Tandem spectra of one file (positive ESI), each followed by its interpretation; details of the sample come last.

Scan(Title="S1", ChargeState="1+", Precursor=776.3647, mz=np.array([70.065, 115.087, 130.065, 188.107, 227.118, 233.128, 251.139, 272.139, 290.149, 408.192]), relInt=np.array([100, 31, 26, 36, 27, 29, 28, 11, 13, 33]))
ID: By mass alone: 130.065 C9H8N+, 115.087 C5H11N2O+, 70.065 C4H8N+. Observed at 2.8 min.

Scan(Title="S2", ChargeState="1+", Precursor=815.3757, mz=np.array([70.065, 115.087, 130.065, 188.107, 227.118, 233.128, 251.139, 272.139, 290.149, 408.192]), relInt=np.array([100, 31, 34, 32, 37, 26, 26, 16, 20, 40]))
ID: Ion formula probably C46H51N6O8+. Observed at 2.8 min.
Fragment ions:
  408.192: C23H26N3O4+
  290.149: C15H20N3O3+
  272.139: C15H18N3O2+
  251.139: C13H19N2O3+
  233.128: C13H17N2O2+
  227.118: C14H15N2O+
  188.107: C12H14NO+
  130.065: C9H8N+
  115.087: C5H11N2O+
  70.065: C4H8N+

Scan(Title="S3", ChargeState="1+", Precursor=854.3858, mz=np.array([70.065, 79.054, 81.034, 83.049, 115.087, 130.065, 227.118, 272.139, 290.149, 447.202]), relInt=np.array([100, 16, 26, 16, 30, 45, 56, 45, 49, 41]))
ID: By mass alone: 130.065 C9H8N+, 115.087 C5H11N2O+, 83.049 C5H7O+, 81.034 C5H5O+, 79.054 C6H7+, 70.065 C4H8N+. Observed at 2.8 min.

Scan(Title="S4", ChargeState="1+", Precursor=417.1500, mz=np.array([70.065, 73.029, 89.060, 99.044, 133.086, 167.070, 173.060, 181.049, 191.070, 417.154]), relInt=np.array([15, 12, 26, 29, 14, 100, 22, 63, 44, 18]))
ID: Tentative formulas, best first: C17H25N2O10+, score 0.58. If right, neutral C17H24N2O10, [M+H]+. If C17H25N2O10+: fragments: 191.070 C11H11O3+, 181.049 C9H9O4+, 173.060 C11H9O2+, 167.070 C9H11O3+, 133.086 C6H13O3+, 99.044 C5H7O2+, 89.060 C4H9O2+, 73.029 C3H5O2+, 70.065 C4H8N+. Observed at 2.9 min.

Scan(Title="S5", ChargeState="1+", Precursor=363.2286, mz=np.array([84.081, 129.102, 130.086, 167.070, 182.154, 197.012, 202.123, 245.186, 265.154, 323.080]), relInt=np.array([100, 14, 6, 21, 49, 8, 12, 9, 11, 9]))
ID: Tentative formulas, best first: C20H31N2O4+, score 0.72. If right, neutral C20H30N2O4, [M+H]+. If C20H31N2O4+: peaks explained: 265.154 C14H21N2O3+, 245.186 C12H25N2O3+, 202.123 C13H16NO+, 182.154 C11H20NO+, 167.070 C9H11O3+, 130.086 C6H12NO2+, 129.102 C6H13N2O+, 84.081 C5H10N+. Observed at 3.0 min.

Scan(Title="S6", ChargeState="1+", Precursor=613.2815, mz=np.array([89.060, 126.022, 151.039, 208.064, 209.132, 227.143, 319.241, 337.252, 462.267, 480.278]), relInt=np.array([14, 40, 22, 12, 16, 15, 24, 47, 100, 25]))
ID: [M+NH4]+ of C26H45NO10S2; a weak lead is 3-Sulfocholyltaurine, CC(CCC(=O)NCCS(=O)(=O)O)C1CCC2C3C(O)CC4CC(OS(=O)(=O)O)CCC4(C)C3CC(O)C12C or something close to it. Class: Steroids and steroid derivatives. Observed at 3.0 min.
Fragment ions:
  480.278: C22H42NO10+
  462.267: C22H40NO9+
  227.143: C16H19O+
  208.064: C7H14NO4S+
  151.039: C8H7O3+
  126.022: C2H8NO3S+
  89.060: C4H9O2+
Structure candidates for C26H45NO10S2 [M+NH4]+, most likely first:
  3-Sulfocholyltaurine, CC(CCC(=O)NCCS(=O)(=O)O)C1CCC2C3C(O)CC4CC(OS(=O)(=O)O)CCC4(C)C3CC(O)C12C, p=0.28
  CC(CCC(=O)NCCS(=O)(=O)O)C1CCC2C3C(OS(=O)(=O)O)CC4CC(O)CCC4(C)C3CC(O)C12C, p=0.14
  CC(CCC(=O)NCCS(=O)(=O)O)C1CCC2C3C(O)CC4CC(O)CCC4(C)C3CC(OS(=O)(=O)O)C12C (in silico), p=0.03
  something else, p=0.55

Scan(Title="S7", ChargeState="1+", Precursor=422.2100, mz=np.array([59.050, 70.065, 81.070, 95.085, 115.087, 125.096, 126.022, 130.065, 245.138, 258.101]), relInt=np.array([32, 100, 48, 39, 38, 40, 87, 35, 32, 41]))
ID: Tentative formulas, best first: C21H32N3O4S+, score 0.20. By mass alone: 130.065 C9H8N+, 125.096 C8H13O+, 115.087 C5H11N2O+, 95.085 C7H11+, 81.070 C6H9+, 70.065 C4H8N+, 59.050 C3H7O+. Observed at 3.1 min.

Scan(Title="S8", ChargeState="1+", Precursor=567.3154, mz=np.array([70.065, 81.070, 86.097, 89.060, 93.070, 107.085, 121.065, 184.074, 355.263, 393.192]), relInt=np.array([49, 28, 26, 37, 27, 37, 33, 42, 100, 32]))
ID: By mass alone: 107.085 C8H11+, 93.070 C7H9+, 89.060 C4H9O2+, 86.097 C5H12N+, 81.070 C6H9+, 70.065 C4H8N+. Observed at 3.1 min.

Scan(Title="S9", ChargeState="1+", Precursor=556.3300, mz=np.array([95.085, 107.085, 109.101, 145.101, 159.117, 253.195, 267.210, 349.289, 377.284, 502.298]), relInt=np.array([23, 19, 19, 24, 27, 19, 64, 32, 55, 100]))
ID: Likely formula C29H49NO7S ([M+H]+, ion C29H50NO7S+). Class: Steroids and steroid derivatives. Observed at 3.3 min.
Fragment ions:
  502.298: C29H44NO4S+ (3 H2O lost)
  377.284: C27H37O+
  349.289: C26H37+
  267.210: C20H27+
  253.195: C19H25+
  159.117: C12H15+
  145.101: C11H13+
  109.101: C8H13+
  107.085: C8H11+
  95.085: C7H11+

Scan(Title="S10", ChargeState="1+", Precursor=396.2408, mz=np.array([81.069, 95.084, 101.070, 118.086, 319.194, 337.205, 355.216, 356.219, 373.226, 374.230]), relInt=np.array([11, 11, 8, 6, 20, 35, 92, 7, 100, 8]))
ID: By mass alone: 118.086 C5H12NO2+. Observed at 3.7 min.

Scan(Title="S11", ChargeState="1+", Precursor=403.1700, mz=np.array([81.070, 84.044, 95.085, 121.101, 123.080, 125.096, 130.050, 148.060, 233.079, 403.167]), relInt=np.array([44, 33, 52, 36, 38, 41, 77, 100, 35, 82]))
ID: Tentative formulas, best first: C17H27N2O9+, score 0.37. By mass alone: 130.050 C5H8NO3+, 121.101 C9H13+, 95.085 C7H11+, 84.044 C4H6NO+, 81.070 C6H9+. Observed at 3.9 min.

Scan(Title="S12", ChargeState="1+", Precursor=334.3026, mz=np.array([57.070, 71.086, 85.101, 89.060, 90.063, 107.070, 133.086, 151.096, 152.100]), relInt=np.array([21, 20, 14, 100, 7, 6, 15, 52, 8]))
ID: Ion formula probably C19H41O4+. The selected precursor is its M+1 isotope peak. Observed at 5.2 min.

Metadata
Source given for the study: environmental samples
MS platform: Q Exactive
Preparation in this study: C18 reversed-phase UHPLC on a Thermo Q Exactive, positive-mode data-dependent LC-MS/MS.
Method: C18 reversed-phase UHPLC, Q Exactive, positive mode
Project: EMP 500 Metabolomics
